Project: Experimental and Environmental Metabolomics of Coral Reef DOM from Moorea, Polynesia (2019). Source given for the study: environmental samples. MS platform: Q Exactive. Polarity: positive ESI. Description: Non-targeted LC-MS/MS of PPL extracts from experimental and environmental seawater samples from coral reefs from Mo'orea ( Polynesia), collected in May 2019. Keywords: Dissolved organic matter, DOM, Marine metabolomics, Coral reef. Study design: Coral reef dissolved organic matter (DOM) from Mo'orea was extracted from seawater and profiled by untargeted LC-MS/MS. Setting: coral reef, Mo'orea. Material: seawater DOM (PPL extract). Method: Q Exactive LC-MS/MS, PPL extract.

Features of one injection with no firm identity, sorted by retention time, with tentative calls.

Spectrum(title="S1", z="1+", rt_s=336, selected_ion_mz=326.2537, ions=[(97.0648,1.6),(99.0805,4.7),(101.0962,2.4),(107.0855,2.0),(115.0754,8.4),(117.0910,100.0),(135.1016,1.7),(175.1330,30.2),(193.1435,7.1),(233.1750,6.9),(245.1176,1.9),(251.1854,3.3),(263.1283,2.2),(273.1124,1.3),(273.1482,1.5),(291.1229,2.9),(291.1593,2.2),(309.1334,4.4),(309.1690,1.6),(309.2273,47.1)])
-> [M+NH4]+ of C15H32O6; a weak lead is PPG (5), CC(O)COC(C)COC(C)COC(C)COC(C)CO or something close to it. (p = 0.57).
Ranked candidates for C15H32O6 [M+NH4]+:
- PPG (5), CC(O)COC(C)COC(C)COC(C)COC(C)CO: 33%
- OCCCOCCCOCCCOCCCOCCCO: 22%
- CC(O)COCC(C)OCC(C)OCC(C)OCC(C)O (in silico): 6%
- CC(O)COC(C)COCC(C)OCC(C)OCC(C)O: 4%
- CC(O)COCC(C)OC(C)COCC(C)OC(C)CO: 3%
- not listed: 32%
Peak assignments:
- m/z 99.0805 C6H11O+
- m/z 115.0754 C6H11O2+
- m/z 117.0910 C6H13O2+
- m/z 175.1330 C9H19O3+
- m/z 193.1435 C9H21O4+
- m/z 233.1750 C12H25O4+ (loss of C3H11NO2)
- m/z 309.2273 C15H33O6+ (loss of NH3)

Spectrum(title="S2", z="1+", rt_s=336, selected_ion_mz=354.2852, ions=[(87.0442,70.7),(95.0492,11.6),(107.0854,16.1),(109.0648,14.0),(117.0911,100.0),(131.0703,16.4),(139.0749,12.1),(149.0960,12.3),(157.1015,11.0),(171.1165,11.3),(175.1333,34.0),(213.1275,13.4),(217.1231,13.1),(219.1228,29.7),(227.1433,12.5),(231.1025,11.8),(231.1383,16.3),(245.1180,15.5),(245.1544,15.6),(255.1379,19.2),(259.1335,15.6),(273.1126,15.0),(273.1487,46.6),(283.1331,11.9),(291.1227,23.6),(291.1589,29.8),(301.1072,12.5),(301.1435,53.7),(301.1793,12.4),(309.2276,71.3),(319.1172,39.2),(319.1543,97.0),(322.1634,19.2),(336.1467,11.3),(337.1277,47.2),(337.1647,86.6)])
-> C17H40NO6+; most likely C17H36O6 as [M+NH4]+. No structure assigned. Some main peaks are unassigned, so the spectrum may be mixed.

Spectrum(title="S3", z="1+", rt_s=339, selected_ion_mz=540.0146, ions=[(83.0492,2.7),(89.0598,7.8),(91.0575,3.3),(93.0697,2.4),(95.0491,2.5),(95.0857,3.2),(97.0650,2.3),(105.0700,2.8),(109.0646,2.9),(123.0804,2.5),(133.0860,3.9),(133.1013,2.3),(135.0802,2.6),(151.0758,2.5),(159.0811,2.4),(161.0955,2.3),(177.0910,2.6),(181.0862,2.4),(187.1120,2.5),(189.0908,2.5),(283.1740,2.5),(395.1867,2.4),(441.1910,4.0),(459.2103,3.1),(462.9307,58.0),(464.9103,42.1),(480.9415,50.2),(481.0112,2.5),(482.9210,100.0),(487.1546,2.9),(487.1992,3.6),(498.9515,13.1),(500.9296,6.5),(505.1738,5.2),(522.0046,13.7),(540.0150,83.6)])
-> Precursor loses H2O to 522.0046, C3H9N to 480.9415. Small ions: 89.0598 C4H9O2+.
